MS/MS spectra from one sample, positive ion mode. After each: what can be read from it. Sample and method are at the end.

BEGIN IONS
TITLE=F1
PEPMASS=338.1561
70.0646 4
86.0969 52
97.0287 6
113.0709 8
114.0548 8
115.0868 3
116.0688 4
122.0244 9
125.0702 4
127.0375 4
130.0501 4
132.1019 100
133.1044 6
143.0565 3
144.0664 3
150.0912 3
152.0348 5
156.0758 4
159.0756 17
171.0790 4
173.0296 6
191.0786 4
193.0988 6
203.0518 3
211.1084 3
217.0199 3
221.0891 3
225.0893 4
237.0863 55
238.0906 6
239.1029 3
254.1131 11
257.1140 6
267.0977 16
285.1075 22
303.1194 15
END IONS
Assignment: Losses from the precursor: H2O + NH3 to 303.1194. By mass alone: 132.1019 C6H14NO2+, 114.0548 C5H8NO2+, 113.0709 C5H9N2O+, 97.0287 C5H5O2+, 86.0969 C5H12N+. Formula: undetermined. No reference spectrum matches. Retention time: 0.3 min.

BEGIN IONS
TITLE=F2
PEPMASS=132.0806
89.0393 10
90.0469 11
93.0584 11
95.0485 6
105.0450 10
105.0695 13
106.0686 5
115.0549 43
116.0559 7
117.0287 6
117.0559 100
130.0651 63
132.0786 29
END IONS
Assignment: Composition C9H10N+; not identified further. A better scan would help confirm this. Retention time: 0.9 min.

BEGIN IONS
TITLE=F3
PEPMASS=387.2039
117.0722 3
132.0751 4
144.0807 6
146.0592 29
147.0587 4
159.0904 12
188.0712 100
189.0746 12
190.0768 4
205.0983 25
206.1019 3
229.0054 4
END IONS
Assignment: Ion formula probably C20H27N4O4+. Estimated probability 0.61. Retention time: 1.0 min.
Fragment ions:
- 144.0807 = C10H10N+
- 146.0592 = C9H8NO+
- 188.0712 = C11H10NO2+

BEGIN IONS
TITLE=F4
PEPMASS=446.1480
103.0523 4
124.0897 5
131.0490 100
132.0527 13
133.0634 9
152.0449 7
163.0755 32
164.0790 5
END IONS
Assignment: Tentative formulas, best first: C21H25N3O6P+ (score 0.71, explains 87%); C22H25ClN3O5+ (score 0.11, explains 87%); C26H21N3NaO3+ (score 0.10, explains 93%). Top candidate: [M+H]+ of C21H24N3O6P. Assuming C21H25N3O6P+: fragment formulas: 163.0755 C10H11O2+, 152.0449 C6H6N3O2+, 131.0490 C9H7O+. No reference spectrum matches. Retention time: 1.1 min.

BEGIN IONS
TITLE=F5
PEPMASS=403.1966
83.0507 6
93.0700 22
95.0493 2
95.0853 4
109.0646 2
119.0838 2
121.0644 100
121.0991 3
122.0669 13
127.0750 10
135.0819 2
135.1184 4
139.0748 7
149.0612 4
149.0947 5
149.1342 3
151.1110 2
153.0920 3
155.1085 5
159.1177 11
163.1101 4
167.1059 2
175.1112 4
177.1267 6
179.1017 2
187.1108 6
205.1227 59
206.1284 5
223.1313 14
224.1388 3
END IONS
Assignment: Likely formula C19H30O9 ([M+H]+, ion C19H31O9+). Estimated probability 0.82. Retention time: 1.6 min.
Fragment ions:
- 93.0700 = C7H9+
- 121.0644 = C8H9O+
- 127.0750 = C7H11O2+
- 139.0748 = C8H11O2+
- 159.1177 = C12H15+
- 175.1112 = C12H15O+
- 177.1267 = C12H17O+
- 187.1108 = C13H15O+
- 205.1227 = C13H17O2+

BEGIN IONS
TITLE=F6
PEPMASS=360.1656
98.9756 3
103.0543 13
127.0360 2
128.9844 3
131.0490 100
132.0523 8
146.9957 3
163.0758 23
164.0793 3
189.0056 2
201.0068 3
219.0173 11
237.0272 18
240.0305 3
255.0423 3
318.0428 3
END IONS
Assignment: Likely coniferin, COc1cc(C=CCO)ccc1OC1OC(CO)C(O)C(O)C1O or a close isomer (C16H22O8, [M+NH4]+). Estimated probability 0.75. Retention time: 1.8 min.
Chance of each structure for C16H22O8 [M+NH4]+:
- 0.38 coniferin, COc1cc(C=CCO)ccc1OC1OC(CO)C(O)C(O)C1O
- 0.08 COc1cc(C=CCOC2OC(CO)C(O)C(O)C2O)ccc1O
- 0.54 not listed
Fragment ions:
- 103.0543 = C8H7+
- 131.0490 = C9H7O+
- 163.0758 = C10H11O2+

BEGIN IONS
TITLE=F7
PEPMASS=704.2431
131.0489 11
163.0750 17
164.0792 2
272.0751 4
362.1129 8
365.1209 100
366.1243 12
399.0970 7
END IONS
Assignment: Tentative formulas, best first: C34H39N3NaO12+ (score 0.19, explains 100%). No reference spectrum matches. Retention time: 1.8 min.

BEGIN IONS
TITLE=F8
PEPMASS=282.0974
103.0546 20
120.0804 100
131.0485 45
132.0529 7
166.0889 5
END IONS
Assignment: Ion formula probably C13H16NO6+. Class: Carboxylic acids and derivatives. Estimated probability 0.67. Retention time: 2.9 min.
Fragment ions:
- 103.0546 = C8H7+
- 120.0804 = C8H10N+
- 131.0485 = C9H7O+

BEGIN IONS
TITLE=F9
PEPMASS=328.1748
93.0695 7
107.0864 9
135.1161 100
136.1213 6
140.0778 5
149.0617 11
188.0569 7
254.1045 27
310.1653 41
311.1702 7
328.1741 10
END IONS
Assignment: Tentative formulas, best first: C16H26NO6+ (score 0.88, explains 47%). Top candidate: [M+H]+ of C16H25NO6. Assuming C16H26NO6+: fragment formulas: 310.1653 C16H24NO5+, 135.1161 C10H15+, 107.0864 C8H11+, 93.0695 C7H9+. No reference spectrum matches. Retention time: 3.2 min.

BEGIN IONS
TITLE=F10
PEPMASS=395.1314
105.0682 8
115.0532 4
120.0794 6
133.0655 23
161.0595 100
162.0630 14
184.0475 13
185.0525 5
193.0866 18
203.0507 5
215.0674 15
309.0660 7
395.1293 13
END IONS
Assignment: Likely formula C17H24O9 ([M+Na]+, ion C17H24NaO9+). Estimated probability 0.73. Retention time: 3.2 min.
Chance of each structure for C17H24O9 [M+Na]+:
- 0.13 Isosyringin, COc1cc(C=CCOC2OC(CO)C(O)C(O)C2O)cc(OC)c1O
- 0.87 not listed
Fragment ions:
- 133.0655 = C9H9O+
- 161.0595 = C10H9O2+
- 193.0866 = C11H13O3+
- 215.0674 = C11H12NaO3+
- 395.1293 = precursor

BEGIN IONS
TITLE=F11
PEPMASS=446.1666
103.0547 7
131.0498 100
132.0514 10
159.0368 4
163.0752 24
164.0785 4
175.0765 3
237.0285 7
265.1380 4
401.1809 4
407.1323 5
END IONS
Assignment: Likely formula C19H24O11 ([M+NH4]+, ion C19H28NO11+). This ion alone may not settle the call. Estimated probability 0.84. Retention time: 3.4 min.
Fragment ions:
- 103.0547 = C8H7+
- 131.0498 = C9H7O+
- 163.0752 = C10H11O2+

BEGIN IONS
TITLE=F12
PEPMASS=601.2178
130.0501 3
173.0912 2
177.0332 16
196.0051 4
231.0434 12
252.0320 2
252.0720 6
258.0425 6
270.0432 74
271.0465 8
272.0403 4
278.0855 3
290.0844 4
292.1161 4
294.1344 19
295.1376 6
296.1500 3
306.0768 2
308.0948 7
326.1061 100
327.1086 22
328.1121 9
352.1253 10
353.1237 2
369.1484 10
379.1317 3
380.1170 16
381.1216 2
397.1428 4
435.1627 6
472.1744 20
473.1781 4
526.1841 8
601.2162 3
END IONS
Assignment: Losses from the precursor: C5H7NO3 to 472.1744. Tentative formulas, best first: C33H33N2O9+ (score 0.13, explains 97%). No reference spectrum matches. Retention time: 3.5 min.

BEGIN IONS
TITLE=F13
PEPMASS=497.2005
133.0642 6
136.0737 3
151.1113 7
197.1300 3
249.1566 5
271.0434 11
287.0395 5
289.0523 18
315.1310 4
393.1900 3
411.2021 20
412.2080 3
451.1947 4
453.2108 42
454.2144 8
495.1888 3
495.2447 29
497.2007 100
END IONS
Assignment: Ion formula probably C22H34NaO11+. Estimated probability 0.74. Retention time: 3.6 min.
Fragment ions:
- 133.0642 = C9H9O+
- 151.1113 = C10H15O+
- 271.0434 = C9H12NaO8+
- 287.0395 = C11H11O9+
- 289.0523 = C9H14NaO9+
- 411.2021 = C21H31O8+ (loss of CH3NaO3)
- 451.1947 = C21H32NaO9+ (loss of CH2O2)
- 453.2108 = C21H34NaO9+ (loss of CO2)
- 497.2007 = precursor

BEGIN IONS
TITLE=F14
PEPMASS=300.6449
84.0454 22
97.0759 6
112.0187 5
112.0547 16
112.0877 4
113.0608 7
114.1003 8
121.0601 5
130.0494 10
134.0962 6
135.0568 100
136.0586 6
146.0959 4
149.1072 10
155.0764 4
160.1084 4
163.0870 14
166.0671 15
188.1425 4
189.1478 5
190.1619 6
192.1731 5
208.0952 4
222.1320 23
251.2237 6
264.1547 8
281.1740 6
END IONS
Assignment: By mass alone: 97.0759 C5H9N2+. Formula: undetermined. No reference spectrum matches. Retention time: 3.6 min.

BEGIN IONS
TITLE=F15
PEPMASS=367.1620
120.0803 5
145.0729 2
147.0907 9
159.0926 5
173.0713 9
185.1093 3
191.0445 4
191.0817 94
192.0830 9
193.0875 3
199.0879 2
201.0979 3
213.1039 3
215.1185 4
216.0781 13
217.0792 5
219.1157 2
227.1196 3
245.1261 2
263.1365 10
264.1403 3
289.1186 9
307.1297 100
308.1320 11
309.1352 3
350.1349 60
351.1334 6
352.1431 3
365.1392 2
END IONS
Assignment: Likely formula C16H19N3O6 ([M+NH4]+, ion C16H23N4O6+). Estimated probability 0.74. Retention time: 3.9 min.
Fragment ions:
- 120.0803 = C8H10N+
- 159.0926 = C10H11N2+
- 173.0713 = C10H9N2O+
- 191.0817 = C10H11N2O2+
- 216.0781 = C13H12O3+•
- 289.1186 = C15H17N2O4+ (loss of CH6N2O2)
- 307.1297 = C15H19N2O5+ (loss of CH4N2O)
- 350.1349 = C16H20N3O6+ (loss of NH3)

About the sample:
Source given for the study: food metagenome
MS platform: maXis
Method: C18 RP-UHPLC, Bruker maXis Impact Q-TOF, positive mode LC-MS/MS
Material: food and beverage
Extract: ethanol
Data set: Global Foodomics dataset 3500
